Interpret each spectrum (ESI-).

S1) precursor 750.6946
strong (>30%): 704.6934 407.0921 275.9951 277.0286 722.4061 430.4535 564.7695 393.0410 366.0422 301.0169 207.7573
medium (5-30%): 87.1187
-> Likely the lipid Cer 46:1;O2 (C46H91NO3, [M+HCOO]-). It comes off at 11.5 min. Energy setting: 35.

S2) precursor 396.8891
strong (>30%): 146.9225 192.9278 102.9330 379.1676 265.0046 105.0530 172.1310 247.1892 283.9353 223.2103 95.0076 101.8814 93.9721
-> Likely inorganic or metal-containing ion. This scan alone may not settle the call. It comes off at 11.5 min. Energy setting: 35.

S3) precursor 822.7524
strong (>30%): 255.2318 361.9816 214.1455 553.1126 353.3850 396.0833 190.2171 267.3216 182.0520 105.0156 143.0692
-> Ion formula C51H100NO6-; adduct and structure open. This scan alone may not settle the call. Much of the strong signal is not assigned to this ion. It comes off at 11.6 min. Energy setting: 35.

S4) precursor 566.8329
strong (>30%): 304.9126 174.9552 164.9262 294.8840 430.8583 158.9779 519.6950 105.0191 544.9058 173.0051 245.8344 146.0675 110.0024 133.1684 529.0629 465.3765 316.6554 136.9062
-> Likely inorganic or metal-containing ion. It comes off at 11.4 min. Energy setting: 35.

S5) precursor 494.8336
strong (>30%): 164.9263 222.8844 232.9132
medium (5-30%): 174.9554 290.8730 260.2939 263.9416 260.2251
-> Likely inorganic or metal-containing ion. The spectrum may be mixed. It comes off at 11.8 min. Energy setting: 35.

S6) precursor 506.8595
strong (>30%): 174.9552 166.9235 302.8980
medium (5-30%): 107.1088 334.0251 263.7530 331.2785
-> Likely inorganic or metal-containing ion. It comes off at 11.5 min. Energy setting: 35.

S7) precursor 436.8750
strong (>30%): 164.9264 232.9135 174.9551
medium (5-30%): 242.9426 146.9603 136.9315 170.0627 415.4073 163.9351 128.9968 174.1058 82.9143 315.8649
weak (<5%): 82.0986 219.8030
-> Likely inorganic or metal-containing ion. It comes off at 11.5 min. Energy setting: 35.

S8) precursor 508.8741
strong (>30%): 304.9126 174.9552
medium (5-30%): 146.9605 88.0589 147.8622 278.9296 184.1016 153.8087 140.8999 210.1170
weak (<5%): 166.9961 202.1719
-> Likely inorganic or metal-containing ion. It comes off at 11.6 min. Energy setting: 35.

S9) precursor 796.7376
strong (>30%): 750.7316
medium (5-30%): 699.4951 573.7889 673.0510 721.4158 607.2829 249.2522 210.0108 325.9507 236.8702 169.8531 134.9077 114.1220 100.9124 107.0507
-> Ion formula probably C49H98NO6-. Much of the strong signal is not assigned to this ion. The spectrum may be mixed. It comes off at 11.7 min. Energy setting: 35.

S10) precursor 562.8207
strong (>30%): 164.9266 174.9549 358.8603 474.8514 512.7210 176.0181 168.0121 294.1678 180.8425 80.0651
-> Likely inorganic or metal-containing ion. It comes off at 11.3 min. Energy setting: 35.

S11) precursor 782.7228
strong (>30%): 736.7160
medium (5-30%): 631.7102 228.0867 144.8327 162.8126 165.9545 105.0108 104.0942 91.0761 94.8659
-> Ion formula probably C48H96NO6-. It comes off at 11.4 min. Energy setting: 35.
Peaks: m/z 91.0761 C4H11O2-; m/z 631.7102 C45H91-; m/z 736.7160 C47H94NO4-

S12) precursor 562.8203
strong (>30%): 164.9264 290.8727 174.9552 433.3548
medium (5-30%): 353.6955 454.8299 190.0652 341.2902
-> Likely inorganic or metal-containing ion. It comes off at 11.7 min. Energy setting: 35.

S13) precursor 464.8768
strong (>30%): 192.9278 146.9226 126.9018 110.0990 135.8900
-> Likely inorganic or metal-containing ion. It comes off at 11.9 min. Energy setting: 35.

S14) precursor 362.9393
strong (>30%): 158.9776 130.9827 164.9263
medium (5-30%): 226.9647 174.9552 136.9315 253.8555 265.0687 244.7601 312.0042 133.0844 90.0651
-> Likely inorganic or metal-containing ion. It comes off at 11.4 min. Energy setting: 35.

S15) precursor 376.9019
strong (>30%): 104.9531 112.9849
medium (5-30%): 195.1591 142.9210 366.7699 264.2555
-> Likely inorganic or metal-containing ion. The spectrum may be mixed. It comes off at 11.9 min. Energy setting: 35.

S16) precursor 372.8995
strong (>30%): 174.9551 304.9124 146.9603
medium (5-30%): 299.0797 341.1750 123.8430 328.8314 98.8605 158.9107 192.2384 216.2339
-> Likely inorganic or metal-containing ion. It comes off at 11.4 min. Energy setting: 35.

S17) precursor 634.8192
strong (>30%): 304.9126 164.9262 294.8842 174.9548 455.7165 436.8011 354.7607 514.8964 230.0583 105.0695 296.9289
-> Likely inorganic or metal-containing ion. It comes off at 11.5 min. Energy setting: 35.

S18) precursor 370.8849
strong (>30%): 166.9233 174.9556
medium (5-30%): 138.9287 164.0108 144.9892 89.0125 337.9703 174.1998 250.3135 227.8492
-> Likely inorganic or metal-containing ion. It comes off at 11.7 min. Energy setting: 35.

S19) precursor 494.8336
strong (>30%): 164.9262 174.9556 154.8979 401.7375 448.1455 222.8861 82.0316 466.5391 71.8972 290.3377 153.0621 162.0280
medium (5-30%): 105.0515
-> Likely inorganic or metal-containing ion. This scan alone may not settle the call. The spectrum may be mixed. It comes off at 11.5 min. Energy setting: 35.

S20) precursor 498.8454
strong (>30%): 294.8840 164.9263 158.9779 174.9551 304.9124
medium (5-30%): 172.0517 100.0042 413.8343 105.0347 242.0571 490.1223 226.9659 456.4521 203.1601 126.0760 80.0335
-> Likely inorganic or metal-containing ion. It comes off at 11.7 min. Energy setting: 35.

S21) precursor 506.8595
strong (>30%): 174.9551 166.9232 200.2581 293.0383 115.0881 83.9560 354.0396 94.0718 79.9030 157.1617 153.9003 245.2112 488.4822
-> Likely inorganic or metal-containing ion. This scan alone may not settle the call. It comes off at 11.9 min. Energy setting: 35.

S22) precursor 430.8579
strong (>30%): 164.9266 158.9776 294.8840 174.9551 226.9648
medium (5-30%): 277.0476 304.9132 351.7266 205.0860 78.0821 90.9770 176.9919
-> Likely inorganic or metal-containing ion. It comes off at 11.5 min. Energy setting: 35.

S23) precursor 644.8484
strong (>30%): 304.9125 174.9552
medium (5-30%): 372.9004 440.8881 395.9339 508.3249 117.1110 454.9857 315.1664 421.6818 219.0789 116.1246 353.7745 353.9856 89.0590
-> Likely inorganic or metal-containing ion. It comes off at 11.9 min. Energy setting: 35.

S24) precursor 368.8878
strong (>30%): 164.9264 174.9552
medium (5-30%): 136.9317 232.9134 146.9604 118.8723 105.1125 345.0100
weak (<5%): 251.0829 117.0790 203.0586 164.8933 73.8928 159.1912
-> Likely inorganic or metal-containing ion. The spectrum may be mixed. It comes off at 11.5 min. Energy setting: 35.

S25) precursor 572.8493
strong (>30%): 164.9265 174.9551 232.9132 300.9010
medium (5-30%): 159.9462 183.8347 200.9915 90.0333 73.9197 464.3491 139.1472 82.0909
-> Likely inorganic or metal-containing ion. It comes off at 11.9 min. Energy setting: 35.

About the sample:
Sample origin: Homo sapiens
Acquired on: Obitrap ID-X Tribrid
Study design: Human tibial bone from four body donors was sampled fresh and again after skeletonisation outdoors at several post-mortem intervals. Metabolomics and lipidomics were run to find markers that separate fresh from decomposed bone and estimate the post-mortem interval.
Clinical group: deceased body donor
Time: 2-10 days (fresh, pre-placement)
Method: HILIC, negative ESI, metabolomics
Decomposition stage: Fresh
Material: tibial bone
Data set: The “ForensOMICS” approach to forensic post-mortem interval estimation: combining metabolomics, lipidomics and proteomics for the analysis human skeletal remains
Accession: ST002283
